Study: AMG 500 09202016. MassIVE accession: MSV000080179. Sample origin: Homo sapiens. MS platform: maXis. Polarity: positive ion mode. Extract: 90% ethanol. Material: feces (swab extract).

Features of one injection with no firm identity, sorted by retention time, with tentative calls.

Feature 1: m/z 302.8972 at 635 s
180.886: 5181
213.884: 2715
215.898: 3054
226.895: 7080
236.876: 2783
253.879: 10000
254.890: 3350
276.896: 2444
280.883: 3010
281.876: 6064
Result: Reads as inorganic or metal-containing ion. Confidence 0.65.

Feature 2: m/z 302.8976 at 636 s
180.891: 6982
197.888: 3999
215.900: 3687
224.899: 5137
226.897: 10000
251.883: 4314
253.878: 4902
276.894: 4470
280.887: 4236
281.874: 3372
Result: Reads as inorganic or metal-containing ion. Confidence 0.65.

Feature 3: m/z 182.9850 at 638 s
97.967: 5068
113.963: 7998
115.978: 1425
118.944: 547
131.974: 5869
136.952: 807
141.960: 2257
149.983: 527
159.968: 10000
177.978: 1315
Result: Reads as inorganic or metal-containing ion. Confidence 0.80.

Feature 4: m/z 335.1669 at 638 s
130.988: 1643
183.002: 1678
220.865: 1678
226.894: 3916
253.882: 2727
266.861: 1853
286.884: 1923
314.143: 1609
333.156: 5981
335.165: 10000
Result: No formula scored well. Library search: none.

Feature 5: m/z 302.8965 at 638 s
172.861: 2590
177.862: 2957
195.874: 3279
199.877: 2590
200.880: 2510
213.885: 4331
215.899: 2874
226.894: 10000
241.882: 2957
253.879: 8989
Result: Reads as inorganic or metal-containing ion. Confidence 0.65.

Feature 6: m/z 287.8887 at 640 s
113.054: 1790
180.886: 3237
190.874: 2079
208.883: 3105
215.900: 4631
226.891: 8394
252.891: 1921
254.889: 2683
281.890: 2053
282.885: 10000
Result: Reads as inorganic or metal-containing ion. Confidence 0.65.

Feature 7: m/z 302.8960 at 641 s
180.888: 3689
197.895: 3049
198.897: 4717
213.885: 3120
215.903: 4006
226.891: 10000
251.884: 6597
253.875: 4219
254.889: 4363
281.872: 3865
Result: Reads as inorganic or metal-containing ion. Confidence 0.65.

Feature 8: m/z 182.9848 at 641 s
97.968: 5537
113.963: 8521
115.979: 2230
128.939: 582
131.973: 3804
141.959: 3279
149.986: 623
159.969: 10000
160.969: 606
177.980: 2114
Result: Reads as inorganic or metal-containing ion. Confidence 0.80.

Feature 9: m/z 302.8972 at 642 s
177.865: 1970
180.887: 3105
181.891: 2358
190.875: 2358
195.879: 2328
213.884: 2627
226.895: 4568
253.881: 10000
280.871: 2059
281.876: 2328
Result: Reads as inorganic or metal-containing ion. Confidence 0.65.

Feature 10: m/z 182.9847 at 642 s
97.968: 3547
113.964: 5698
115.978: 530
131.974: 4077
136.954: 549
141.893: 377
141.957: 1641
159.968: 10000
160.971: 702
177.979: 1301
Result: Reads as inorganic or metal-containing ion. Confidence 0.80.

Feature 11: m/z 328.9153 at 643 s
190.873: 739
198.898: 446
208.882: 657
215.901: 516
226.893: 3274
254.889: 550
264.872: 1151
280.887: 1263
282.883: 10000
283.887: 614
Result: Reads as inorganic or metal-containing ion. Confidence 0.80.

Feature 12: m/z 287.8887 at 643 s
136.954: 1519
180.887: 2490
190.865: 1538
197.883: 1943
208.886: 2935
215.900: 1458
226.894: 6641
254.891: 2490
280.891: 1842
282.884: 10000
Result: Reads as inorganic or metal-containing ion. Confidence 0.65.

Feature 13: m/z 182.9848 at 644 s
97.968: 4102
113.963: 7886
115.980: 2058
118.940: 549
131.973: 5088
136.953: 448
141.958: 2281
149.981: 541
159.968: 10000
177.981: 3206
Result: Reads as inorganic or metal-containing ion. Confidence 0.80.

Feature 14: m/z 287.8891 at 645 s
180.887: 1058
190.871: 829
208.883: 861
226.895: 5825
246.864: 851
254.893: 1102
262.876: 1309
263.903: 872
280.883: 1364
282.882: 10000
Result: Reads as inorganic or metal-containing ion. Confidence 0.80.

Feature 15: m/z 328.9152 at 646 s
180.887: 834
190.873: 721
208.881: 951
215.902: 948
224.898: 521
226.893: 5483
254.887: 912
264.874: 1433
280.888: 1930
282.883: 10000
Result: Reads as inorganic or metal-containing ion. Confidence 0.80.
